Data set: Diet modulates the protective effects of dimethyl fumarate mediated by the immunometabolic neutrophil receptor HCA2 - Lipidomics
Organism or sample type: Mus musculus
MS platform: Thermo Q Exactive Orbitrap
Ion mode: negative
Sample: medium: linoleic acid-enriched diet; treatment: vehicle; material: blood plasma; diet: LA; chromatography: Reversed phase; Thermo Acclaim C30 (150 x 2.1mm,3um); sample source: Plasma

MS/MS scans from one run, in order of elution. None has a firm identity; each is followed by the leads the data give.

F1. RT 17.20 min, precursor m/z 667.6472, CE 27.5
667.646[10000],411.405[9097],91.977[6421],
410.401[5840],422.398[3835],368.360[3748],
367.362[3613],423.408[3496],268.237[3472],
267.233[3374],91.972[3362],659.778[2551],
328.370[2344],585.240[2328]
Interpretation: Best ion formula, uncertain: C42H84NO4-. What was isolated is the M+1 isotope of that ion.

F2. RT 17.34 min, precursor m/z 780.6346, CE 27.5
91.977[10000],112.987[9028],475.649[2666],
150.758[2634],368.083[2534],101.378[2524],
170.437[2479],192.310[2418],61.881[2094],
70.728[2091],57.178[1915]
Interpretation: Best ion formula, uncertain: C44H85F3NO6-. Another ion of the same compound would help confirm this. Some main peaks are unassigned, so the spectrum may be mixed.

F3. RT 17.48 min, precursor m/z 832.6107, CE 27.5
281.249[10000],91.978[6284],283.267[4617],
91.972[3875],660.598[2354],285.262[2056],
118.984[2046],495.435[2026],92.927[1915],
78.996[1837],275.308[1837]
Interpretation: Ion C45H87NO10P-, likely [M+HCOO]- of C44H86NO8P; structure open.
Assigned peaks: m/z 660.598 C42H78NO4- (C3H9O6P lost); m/z 283.267 C18H35O2-; m/z 281.249 C18H33O2-

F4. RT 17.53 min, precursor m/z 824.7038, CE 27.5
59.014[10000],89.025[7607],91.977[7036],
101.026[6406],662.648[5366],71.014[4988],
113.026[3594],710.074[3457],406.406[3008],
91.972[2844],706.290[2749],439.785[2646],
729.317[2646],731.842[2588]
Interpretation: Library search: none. Formula: undetermined. Small ions: 113.026 C5H5O3-, 71.014 C3H3O2-, 59.014 C2H3O2-. Often a marker: 113.026 (hexuronic acid or hexose fragment); isomers are possible.

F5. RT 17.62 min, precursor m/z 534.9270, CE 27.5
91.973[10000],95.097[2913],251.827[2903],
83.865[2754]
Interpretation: Reads as inorganic or metal-containing ion.

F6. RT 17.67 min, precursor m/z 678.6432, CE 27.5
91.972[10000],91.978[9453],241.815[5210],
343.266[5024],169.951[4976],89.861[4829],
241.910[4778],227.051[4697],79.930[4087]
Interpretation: Reads as inorganic or metal-containing ion.

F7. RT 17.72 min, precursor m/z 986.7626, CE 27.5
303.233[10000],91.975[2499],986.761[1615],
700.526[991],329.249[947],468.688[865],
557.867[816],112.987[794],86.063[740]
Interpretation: Tentatively the lipid HexCer 52:6;O2 (C58H103NO8, [M+HCOO]-). A better scan would help confirm this.
Assigned peaks: m/z 986.761 C59H104NO10- precursor; m/z 329.249 C22H33O2-; m/z 303.233 C20H31O2-; m/z 86.063 C4H8NO-

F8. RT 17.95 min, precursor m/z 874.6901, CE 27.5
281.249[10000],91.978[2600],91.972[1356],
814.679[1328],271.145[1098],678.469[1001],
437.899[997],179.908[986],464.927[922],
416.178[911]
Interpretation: Best ion formula, uncertain: C49H97NO9P-.
Assigned peaks: m/z 678.469 C35H69NO9P- (C14H28 lost); m/z 281.249 C18H33O2-
